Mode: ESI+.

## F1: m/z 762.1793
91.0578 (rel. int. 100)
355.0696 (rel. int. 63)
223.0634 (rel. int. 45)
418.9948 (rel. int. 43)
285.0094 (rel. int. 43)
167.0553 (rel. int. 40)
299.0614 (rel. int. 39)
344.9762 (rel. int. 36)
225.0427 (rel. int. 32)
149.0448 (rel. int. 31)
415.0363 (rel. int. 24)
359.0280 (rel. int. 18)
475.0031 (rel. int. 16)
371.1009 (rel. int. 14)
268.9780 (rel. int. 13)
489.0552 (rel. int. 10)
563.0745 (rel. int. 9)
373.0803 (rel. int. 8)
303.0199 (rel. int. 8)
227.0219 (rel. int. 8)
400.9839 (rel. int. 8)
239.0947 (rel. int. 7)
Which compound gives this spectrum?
Reads as siloxane background ion. RT = 716 s

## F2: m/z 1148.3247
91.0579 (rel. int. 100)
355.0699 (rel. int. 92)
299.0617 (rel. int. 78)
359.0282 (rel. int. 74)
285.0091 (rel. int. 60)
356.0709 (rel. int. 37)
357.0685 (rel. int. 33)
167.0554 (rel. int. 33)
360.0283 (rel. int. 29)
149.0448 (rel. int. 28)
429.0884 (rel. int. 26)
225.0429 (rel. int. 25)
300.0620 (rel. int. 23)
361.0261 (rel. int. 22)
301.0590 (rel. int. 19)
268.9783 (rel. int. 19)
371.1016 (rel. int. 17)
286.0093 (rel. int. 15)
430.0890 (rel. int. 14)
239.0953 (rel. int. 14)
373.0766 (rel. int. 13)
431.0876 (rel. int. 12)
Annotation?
Fragments with one fitting formula: 149.0448 C5H9O5+. RT = 715 s

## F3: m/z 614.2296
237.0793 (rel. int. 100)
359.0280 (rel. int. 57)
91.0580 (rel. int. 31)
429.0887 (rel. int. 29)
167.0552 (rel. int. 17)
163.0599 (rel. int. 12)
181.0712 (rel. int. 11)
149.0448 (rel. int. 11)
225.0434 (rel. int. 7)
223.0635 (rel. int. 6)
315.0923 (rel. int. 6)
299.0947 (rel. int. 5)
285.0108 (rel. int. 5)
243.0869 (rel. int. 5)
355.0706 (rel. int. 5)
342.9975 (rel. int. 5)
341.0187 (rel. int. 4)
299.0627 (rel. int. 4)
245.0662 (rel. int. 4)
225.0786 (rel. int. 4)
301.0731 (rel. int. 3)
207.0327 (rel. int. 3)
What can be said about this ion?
Reads as siloxane background ion. RT = 697 s

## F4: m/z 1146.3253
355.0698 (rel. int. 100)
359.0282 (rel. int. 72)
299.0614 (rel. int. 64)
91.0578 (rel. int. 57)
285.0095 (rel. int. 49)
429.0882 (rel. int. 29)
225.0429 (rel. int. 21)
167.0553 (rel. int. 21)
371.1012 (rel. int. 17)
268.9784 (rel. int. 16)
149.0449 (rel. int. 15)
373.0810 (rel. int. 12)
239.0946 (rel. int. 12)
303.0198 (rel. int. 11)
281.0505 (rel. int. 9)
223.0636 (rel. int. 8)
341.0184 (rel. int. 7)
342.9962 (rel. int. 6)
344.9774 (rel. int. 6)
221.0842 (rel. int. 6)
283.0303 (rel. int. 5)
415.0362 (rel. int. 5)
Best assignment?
Reads as siloxane background ion. RT = 715 s

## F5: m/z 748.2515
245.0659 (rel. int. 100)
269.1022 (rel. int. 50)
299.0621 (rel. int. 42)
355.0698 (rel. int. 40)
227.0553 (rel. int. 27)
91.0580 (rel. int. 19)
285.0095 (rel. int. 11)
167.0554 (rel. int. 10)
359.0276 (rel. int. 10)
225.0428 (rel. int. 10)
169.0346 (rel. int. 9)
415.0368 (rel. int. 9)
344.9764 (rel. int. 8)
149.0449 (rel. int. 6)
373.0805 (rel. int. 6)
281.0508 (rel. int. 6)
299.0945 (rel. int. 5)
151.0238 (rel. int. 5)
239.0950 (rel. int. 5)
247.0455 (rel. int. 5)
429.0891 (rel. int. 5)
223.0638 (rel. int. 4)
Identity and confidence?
Reads as siloxane background ion. RT = 705 s

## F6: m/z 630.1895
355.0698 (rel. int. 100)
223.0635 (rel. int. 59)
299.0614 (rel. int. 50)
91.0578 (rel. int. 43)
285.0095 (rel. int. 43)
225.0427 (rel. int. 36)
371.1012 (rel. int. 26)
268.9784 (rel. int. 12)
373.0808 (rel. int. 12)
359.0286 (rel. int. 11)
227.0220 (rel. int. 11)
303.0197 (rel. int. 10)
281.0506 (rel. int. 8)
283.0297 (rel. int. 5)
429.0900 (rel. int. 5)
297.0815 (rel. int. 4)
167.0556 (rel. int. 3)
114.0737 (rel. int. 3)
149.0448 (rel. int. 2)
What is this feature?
Reads as siloxane background ion. RT = 719 s

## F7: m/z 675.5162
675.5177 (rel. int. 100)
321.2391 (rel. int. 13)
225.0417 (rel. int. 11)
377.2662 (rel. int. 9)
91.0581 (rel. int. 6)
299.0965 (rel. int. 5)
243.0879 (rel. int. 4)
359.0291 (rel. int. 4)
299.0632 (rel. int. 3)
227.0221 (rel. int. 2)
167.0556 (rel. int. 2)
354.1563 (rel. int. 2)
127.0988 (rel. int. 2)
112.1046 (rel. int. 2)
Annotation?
The ion is C39H72NaO7+. This scan alone may not settle the call. RT = 714 s

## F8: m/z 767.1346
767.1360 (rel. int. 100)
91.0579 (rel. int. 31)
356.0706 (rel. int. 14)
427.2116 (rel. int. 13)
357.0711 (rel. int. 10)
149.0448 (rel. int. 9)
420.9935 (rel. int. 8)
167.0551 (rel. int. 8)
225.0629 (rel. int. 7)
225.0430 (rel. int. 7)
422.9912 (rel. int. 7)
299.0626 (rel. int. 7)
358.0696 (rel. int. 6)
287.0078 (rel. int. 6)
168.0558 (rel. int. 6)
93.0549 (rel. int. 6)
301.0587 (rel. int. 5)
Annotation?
Fragments with one fitting formula: 168.0558 C10H6N3+, 149.0448 C5H9O5+, 93.0549 C3H9O3+. RT = 718 s

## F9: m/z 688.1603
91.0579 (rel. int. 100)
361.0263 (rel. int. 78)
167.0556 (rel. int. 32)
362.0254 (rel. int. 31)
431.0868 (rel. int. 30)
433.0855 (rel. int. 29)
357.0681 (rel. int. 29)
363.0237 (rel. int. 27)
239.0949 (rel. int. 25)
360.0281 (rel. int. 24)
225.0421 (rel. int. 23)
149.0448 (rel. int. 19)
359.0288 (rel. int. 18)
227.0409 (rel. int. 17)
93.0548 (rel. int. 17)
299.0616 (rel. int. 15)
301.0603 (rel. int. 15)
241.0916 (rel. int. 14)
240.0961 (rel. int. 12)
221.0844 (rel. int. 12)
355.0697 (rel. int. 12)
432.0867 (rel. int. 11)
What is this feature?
Reads as siloxane background ion. RT = 717 s

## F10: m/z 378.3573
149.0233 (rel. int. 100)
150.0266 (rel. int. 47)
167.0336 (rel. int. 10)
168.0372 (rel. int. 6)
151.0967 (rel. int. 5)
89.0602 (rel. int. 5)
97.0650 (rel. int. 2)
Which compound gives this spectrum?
The ion is C21H48NO4+. This scan alone may not settle the call. RT = 695 s

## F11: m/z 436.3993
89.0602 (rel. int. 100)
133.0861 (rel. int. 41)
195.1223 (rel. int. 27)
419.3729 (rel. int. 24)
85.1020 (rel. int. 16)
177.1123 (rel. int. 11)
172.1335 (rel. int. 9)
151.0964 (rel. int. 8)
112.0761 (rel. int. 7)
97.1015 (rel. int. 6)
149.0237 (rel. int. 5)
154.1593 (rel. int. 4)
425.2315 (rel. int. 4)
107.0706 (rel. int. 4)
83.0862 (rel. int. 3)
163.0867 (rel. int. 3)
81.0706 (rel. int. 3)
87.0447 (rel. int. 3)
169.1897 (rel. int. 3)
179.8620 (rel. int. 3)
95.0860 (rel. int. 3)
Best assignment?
[M+NH4]+ of C24H50O5; probably 2-[2-[2-(2-hexadecoxyethoxy)ethoxy]ethoxy]ethanol, CCCCCCCCCCCCCCCCOCCOCCOCCOCCO or a near isomer. Class: Organooxygen compounds. RT = 710 s.
Annotated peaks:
  m/z 419.3729 C24H51O5+ loss of NH3
  m/z 195.1223 C8H19O5+
  m/z 172.1335 C9H18NO2+
  m/z 154.1593 C10H20N+
  m/z 151.0964 C6H15O4+
  m/z 97.1015 C7H13+
  m/z 85.1020 C6H13+
Candidates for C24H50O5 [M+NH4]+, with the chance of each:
  2-[2-[2-(2-hexadecoxyethoxy)ethoxy]ethoxy]ethanol, CCCCCCCCCCCCCCCCOCCOCCOCCOCCO: 72%
  not listed: 28%

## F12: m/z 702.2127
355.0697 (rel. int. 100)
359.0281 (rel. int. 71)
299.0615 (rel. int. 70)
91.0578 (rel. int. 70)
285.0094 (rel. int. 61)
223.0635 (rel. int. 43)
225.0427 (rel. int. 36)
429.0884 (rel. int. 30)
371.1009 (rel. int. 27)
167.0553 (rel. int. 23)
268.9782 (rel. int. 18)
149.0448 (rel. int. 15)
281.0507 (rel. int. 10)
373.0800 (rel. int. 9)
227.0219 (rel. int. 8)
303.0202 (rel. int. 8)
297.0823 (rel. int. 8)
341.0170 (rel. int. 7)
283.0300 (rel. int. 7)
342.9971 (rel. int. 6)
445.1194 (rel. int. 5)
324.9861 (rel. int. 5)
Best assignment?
Reads as siloxane background ion. RT = 713 s

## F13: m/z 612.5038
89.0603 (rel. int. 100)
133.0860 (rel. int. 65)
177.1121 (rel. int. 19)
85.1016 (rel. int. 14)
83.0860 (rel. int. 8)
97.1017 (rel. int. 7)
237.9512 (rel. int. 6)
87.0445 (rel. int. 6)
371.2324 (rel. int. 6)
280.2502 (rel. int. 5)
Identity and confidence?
[M+NH4]+ of C32H66O9; a weak lead is CCCCCCCCCCCCCCCCOCCOCCOCCOCCOCCOCCOCCOCCO or something close to it. RT = 706 s.
Annotated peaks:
  m/z 97.1017 C7H13+
  m/z 87.0445 C4H7O2+
  m/z 85.1016 C6H13+
  m/z 83.0860 C6H11+
Candidates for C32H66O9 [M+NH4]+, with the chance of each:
  CCCCCCCCCCCCCCCCOCCOCCOCCOCCOCCOCCOCCOCCO: 53%
  not listed: 47%

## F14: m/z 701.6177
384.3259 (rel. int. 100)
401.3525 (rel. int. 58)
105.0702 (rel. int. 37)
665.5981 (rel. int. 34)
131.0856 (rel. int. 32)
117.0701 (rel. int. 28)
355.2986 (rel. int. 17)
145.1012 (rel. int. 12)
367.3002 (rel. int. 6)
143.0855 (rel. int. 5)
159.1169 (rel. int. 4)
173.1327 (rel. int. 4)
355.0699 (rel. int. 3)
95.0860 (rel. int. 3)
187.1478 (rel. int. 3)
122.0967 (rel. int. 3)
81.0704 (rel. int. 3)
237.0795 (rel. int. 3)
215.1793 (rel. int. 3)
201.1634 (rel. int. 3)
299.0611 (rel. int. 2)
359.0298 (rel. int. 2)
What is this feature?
[M+H]+ of C44H80N2O4; a weak lead is CCCCCCC(O)CCCCCCCCCCC(=O)NCc1cccc(CNC(=O)CCCCCCCCCCC(O)CCCCCC)c1 or something close to it. Class: Fatty Acyls. RT = 723 s.
Annotated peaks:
  m/z 665.5981 C44H77N2O2+ loss of 2 H2O
  m/z 401.3525 C26H45N2O+
  m/z 384.3259 C26H42NO+
  m/z 367.3002 C26H39O+
  m/z 145.1012 C11H13+
  m/z 143.0855 C11H11+
  m/z 131.0856 C10H11+
  m/z 117.0701 C9H9+
  m/z 105.0702 C8H9+
Candidates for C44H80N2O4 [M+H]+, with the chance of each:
  CCCCCCC(O)CCCCCCCCCCC(=O)NCc1cccc(CNC(=O)CCCCCCCCCCC(O)CCCCCC)c1: 53%
  not listed: 47%

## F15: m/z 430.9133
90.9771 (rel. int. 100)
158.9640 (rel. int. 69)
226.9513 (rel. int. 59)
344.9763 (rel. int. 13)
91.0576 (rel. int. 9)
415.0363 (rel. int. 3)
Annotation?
Reads as salt cluster ion (C6H6O12Na7+). RT = 716 s

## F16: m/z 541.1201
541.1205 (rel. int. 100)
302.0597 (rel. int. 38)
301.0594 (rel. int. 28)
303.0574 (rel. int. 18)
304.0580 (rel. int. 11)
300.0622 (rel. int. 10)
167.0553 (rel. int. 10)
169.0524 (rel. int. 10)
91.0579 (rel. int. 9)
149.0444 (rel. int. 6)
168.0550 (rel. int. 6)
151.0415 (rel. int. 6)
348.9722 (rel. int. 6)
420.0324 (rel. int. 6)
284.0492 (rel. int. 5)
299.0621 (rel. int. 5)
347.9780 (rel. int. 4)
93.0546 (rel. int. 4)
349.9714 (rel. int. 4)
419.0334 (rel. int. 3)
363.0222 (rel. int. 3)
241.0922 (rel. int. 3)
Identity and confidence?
Fragments with one fitting formula: 149.0444 C5H9O5+, 93.0546 C3H9O3+. RT = 694 s

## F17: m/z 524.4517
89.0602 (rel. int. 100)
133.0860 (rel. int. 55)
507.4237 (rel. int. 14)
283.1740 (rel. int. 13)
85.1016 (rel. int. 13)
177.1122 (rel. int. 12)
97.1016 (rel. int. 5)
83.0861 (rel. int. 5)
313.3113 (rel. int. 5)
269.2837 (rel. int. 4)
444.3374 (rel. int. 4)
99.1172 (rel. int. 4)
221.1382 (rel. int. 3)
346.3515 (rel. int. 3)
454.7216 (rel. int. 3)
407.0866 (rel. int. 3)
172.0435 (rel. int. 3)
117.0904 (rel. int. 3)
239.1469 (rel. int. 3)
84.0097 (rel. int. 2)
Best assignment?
[M+NH4]+ of C28H58O7; a weak lead is CCCCCCCCCCCCCCCCOCCOCCOCCOCCOCCOCCO or something close to it. RT = 708 s.
Annotated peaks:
  m/z 97.1016 C7H13+
  m/z 85.1016 C6H13+
  m/z 83.0861 C6H11+
Candidates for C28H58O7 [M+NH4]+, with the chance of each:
  CCCCCCCCCCCCCCCCOCCOCCOCCOCCOCCOCCO: 56%
  not listed: 44%

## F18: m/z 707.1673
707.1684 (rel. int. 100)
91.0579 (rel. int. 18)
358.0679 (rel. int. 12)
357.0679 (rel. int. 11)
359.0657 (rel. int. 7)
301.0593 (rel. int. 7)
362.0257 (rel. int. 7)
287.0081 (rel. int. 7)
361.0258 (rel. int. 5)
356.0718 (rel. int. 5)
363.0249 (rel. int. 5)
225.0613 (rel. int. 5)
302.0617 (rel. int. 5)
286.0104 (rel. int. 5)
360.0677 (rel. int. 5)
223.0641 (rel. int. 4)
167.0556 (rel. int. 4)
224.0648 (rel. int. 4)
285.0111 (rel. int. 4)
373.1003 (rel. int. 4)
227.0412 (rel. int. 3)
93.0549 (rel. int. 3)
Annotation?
Fragments with one fitting formula: 93.0549 C3H9O3+. RT = 713 s

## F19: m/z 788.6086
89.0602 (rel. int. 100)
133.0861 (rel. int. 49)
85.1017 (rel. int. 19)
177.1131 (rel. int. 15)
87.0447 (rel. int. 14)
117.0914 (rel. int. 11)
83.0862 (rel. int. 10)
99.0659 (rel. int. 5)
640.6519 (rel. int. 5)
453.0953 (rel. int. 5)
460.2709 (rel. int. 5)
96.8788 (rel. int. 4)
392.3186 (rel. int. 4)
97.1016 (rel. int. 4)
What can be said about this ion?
[M+NH4]+ of C40H82O13; a weak lead is CCCCCCCCCCCCCCCCOCCOCCOCCOCCOCCOCCOCCOCCOCCOCCOCCOCCO or something close to it. RT = 703 s.
Annotated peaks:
  m/z 177.1131 C8H17O4+
  m/z 133.0861 C6H13O3+
  m/z 117.0914 C6H13O2+
  m/z 89.0602 C4H9O2+
  m/z 87.0447 C4H7O2+
  m/z 85.1017 C6H13+
  m/z 83.0862 C6H11+
Candidates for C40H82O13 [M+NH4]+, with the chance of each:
  CCCCCCCCCCCCCCCCOCCOCCOCCOCCOCCOCCOCCOCCOCCOCCOCCOCCO: 38%
  CCCCCCCCC(CCCCCC)COCCOCCOCCOCCOCCOCCOCCOCCOCCOCCOCCOCCO: 5%
  CCCCCCCCCCCCC(CC)COCCOCCOCCOCCOCCOCCOCCOCCOCCOCCOCCOCCO: 4%
  not listed: 53%

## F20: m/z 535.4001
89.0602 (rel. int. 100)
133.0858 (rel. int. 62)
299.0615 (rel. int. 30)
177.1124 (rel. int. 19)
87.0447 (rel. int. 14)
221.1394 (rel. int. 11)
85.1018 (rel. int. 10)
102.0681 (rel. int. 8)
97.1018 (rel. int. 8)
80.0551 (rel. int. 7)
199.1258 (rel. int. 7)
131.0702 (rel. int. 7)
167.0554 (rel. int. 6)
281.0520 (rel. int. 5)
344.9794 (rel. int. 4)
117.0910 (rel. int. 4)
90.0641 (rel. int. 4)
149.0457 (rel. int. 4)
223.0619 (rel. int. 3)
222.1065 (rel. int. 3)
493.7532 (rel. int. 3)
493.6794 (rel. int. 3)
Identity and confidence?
Reads as siloxane background ion. RT = 699 s

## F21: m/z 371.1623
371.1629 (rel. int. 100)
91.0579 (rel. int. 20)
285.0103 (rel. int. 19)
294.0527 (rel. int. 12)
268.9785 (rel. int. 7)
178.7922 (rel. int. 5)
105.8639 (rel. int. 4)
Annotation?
Reads as siloxane background ion. This scan alone may not settle the call. RT = 704 s

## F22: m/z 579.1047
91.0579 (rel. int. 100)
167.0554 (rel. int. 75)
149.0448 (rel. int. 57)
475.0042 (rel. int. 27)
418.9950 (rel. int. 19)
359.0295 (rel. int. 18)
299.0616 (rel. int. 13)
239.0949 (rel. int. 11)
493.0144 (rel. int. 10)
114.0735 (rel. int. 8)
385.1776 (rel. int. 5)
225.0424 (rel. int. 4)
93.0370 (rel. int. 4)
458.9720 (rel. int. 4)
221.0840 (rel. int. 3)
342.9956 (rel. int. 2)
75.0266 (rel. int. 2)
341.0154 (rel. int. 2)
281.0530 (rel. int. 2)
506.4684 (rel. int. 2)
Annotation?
Reads as siloxane background ion. RT = 717 s

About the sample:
Source given for the study: environmental samples
Mass spectrometer: Q Exactive
Preparation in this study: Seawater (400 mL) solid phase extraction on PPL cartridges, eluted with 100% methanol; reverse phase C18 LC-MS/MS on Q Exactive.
Sample: setting: nearshore; extract: solid phase extraction (PPL), methanol elution; material: seawater dissolved organic matter; method: C18 reverse phase, Q Exactive; depth (m): 10
Title: DOM samples from Aruba 2019
Keywords: dissolved organic matter
